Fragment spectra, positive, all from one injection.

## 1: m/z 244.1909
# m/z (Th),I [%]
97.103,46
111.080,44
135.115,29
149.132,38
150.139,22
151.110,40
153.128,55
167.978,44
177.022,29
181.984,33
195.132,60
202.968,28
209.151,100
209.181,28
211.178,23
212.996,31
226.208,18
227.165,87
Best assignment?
The ion is C13H26NO3+. Eluted at 1.4 min.

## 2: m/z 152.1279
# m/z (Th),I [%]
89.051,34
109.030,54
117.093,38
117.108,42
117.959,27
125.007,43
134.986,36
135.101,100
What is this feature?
The ion is C6H18NO3+. A better scan would help confirm this. Eluted at 1.9 min.

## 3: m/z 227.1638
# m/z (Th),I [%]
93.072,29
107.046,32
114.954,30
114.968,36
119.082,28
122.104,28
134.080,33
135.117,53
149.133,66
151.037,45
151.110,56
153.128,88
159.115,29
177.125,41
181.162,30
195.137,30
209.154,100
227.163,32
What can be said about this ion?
C13H23O3+; most likely C13H22O3 as [M+H]+. No structure assigned. Eluted at 1.6 min.

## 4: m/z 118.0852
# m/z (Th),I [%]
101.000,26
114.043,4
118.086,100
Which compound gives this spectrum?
Ion formula probably C5H12NO2+. A better scan would help confirm this. Eluted at 1.9 min.

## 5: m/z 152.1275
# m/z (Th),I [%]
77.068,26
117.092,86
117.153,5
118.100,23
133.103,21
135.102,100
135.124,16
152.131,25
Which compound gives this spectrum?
Ion formula probably C6H18NO3+. Confidence 0.87. Eluted at 1.4 min.
Annotated peaks: m/z 117.092 C6H13O2+ loss of H2O + NH3 | m/z 135.102 C6H15O3+ loss of NH3

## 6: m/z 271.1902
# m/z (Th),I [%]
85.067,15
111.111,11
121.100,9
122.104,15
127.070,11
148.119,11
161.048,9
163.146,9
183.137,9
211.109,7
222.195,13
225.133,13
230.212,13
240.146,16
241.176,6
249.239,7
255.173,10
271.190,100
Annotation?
Ion formula probably C15H27O4+. This ion alone may not settle the call. Eluted at 1.6 min.

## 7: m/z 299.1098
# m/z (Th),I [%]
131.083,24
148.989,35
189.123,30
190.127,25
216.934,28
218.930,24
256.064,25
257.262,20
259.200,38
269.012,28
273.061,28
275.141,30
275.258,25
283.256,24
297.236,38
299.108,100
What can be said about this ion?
Ion formula probably C12H20NaO7+. This ion alone may not settle the call. Much of the strong signal is not assigned to this ion. Eluted at 1.5 min.

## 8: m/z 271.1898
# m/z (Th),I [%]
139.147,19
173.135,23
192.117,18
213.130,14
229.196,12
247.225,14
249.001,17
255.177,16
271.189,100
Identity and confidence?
Ion formula probably C15H27O4+. This ion alone may not settle the call. Eluted at 1.6 min.

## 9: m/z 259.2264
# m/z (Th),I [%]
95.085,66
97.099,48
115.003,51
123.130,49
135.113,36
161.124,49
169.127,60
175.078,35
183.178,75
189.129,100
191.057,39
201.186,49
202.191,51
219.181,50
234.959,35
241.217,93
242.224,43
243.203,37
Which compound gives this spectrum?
Ion formula probably C15H31O3+. Much of the strong signal is not assigned to this ion. Eluted at 1.4 min.

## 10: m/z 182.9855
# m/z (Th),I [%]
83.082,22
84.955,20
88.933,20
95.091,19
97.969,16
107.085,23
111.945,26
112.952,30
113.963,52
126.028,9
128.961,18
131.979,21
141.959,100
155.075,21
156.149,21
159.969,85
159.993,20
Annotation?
Likely inorganic or metal-containing ion. A better scan would help confirm this. Confidence 0.77. Eluted at 1.8 min.

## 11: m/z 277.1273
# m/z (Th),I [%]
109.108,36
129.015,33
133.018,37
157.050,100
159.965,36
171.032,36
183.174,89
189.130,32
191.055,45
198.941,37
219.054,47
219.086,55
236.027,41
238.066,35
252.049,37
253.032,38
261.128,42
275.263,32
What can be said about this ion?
The ion is C12H21O7+. A better scan would help confirm this. Much of the strong signal is not assigned to this ion. Eluted at 1.5 min.

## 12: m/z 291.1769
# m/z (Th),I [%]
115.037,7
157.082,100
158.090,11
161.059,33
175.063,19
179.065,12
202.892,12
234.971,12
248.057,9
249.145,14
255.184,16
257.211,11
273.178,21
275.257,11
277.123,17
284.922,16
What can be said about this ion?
Ion formula probably C12H28NaO6+. This ion alone may not settle the call. Much of the strong signal is not assigned to this ion. Eluted at 1.4 min.

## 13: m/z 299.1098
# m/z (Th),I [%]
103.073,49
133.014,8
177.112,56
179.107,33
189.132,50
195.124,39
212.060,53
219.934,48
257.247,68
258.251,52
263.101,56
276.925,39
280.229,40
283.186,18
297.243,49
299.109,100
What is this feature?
Ion formula probably C12H20NaO7+. This ion alone may not settle the call. Much of the strong signal is not assigned to this ion. Eluted at 1.6 min.

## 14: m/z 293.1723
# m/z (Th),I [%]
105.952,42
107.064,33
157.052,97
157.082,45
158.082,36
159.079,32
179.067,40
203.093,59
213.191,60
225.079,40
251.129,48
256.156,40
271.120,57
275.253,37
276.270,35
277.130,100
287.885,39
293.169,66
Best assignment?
Ion formula probably C15H26NaO4+. This ion alone may not settle the call. Much of the strong signal is not assigned to this ion. Eluted at 1.7 min.

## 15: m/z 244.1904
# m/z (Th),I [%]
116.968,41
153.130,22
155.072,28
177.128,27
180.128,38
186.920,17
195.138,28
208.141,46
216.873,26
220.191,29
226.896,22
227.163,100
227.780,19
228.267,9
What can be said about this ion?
The ion is C13H26NO3+. Much of the strong signal is not assigned to this ion. Eluted at 1.8 min.

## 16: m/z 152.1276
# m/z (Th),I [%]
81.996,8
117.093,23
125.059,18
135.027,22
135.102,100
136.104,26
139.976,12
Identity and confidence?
The ion is C6H18NO3+. A better scan would help confirm this. Eluted at 1.8 min.

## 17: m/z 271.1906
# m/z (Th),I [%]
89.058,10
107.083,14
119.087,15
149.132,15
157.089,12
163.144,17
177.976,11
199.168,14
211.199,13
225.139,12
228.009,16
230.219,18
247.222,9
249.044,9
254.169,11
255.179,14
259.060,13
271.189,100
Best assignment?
Ion formula probably C15H27O4+. This ion alone may not settle the call. Eluted at 1.4 min.

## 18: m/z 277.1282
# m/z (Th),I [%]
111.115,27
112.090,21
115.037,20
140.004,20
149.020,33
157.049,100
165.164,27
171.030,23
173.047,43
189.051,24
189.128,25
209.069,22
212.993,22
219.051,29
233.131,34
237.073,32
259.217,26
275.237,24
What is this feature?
Ion formula probably C12H21O7+. A better scan would help confirm this. Much of the strong signal is not assigned to this ion. Eluted at 1.5 min.

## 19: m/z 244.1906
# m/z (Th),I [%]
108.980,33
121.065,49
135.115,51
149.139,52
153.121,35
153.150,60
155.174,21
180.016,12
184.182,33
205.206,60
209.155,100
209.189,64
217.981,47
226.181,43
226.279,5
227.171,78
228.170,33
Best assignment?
Ion formula probably C13H26NO3+. Eluted at 1.5 min.

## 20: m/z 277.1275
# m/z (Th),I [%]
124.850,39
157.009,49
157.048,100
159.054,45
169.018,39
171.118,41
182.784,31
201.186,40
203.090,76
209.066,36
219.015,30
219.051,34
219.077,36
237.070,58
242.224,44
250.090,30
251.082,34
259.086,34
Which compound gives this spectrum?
Ion formula probably C12H21O7+. Much of the strong signal is not assigned to this ion. Eluted at 1.8 min.

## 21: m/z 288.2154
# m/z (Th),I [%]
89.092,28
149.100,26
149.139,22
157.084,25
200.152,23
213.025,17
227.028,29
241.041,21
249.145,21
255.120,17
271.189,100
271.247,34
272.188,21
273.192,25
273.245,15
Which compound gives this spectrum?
Ion formula probably C15H30NO4+. A better scan would help confirm this. Much of the strong signal is not assigned to this ion. Eluted at 1.5 min.

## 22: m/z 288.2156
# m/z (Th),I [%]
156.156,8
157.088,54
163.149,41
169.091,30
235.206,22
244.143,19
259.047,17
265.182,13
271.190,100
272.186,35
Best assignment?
Ion formula probably C15H30NO4+. Confidence 0.66. Eluted at 1.5 min.
Annotated peaks: m/z 163.149 C12H19+ | m/z 271.190 C15H27O4+ loss of NH3 | m/z 272.186 C14H26NO4+ loss of CH4

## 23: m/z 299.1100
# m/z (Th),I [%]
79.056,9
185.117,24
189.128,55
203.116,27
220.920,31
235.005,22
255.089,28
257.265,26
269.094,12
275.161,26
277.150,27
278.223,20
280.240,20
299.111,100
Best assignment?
Ion formula probably C12H20NaO7+. This ion alone may not settle the call. Much of the strong signal is not assigned to this ion. Eluted at 1.6 min.

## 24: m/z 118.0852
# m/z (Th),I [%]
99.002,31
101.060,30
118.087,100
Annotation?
The ion is C5H12NO2+. Eluted at 2.0 min.

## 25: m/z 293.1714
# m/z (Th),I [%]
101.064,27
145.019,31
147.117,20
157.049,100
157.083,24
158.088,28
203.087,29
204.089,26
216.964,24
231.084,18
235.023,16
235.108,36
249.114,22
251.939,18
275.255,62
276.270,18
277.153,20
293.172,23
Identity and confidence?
Ion formula probably C15H26NaO4+. This ion alone may not settle the call. Much of the strong signal is not assigned to this ion. Eluted at 1.9 min.

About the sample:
Organism listed for the study: Homo sapiens
MS platform: maXis
Preparation in this study: Products extracted in 50:50 ethanol/water, dried, resuspended with internal standards (fluconazole, amitriptyline); UPLC C18 column, maXis Q-TOF, positive ESI, data-dependent MS/MS, m/z 80-2000.
Run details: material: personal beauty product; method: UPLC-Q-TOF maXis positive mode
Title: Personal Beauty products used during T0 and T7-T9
